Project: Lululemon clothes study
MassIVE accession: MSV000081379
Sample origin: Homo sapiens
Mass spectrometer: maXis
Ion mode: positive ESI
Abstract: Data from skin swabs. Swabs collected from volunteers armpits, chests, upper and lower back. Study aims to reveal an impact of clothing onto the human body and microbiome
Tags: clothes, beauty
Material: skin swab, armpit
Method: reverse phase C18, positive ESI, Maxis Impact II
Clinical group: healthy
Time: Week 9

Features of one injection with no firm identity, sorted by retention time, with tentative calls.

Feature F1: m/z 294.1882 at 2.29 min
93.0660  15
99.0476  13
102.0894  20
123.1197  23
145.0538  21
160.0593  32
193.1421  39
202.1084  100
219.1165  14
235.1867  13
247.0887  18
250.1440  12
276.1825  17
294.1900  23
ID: No annotation.

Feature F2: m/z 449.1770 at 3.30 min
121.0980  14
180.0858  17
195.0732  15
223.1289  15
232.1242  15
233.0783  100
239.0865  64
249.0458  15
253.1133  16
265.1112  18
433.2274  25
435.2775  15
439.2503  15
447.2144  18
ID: Candidate ion formulas, none certain: C18H29N2O11+ (77% of fragment height).

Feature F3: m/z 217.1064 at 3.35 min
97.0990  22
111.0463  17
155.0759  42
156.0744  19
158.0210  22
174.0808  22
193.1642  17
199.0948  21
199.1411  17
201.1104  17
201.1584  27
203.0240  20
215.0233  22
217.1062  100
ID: Tentative composition C10H17O5+. This ion alone may not settle the call. Much of the strong signal is not assigned to this ion.

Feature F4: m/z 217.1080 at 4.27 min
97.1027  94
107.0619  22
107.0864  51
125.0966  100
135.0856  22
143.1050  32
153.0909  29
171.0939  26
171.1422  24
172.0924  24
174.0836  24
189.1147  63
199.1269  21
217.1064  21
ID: Tentative composition C10H17O5+.

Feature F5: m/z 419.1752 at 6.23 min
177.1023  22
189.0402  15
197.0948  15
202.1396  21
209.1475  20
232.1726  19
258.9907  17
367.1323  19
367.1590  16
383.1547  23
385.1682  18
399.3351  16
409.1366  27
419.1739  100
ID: Neutral losses: 2 H2O to 383.1547.

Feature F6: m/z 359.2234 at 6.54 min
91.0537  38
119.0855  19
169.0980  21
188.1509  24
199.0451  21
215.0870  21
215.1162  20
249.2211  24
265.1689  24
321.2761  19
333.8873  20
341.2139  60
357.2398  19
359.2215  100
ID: Tentative composition C22H31O4+. Much of the strong signal is not assigned to this ion.

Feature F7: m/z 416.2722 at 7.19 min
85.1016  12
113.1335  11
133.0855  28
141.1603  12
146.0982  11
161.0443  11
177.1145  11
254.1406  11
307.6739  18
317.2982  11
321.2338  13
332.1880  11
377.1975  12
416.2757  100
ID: Small ions: 113.1335 C8H17+, 85.1016 C6H13+.
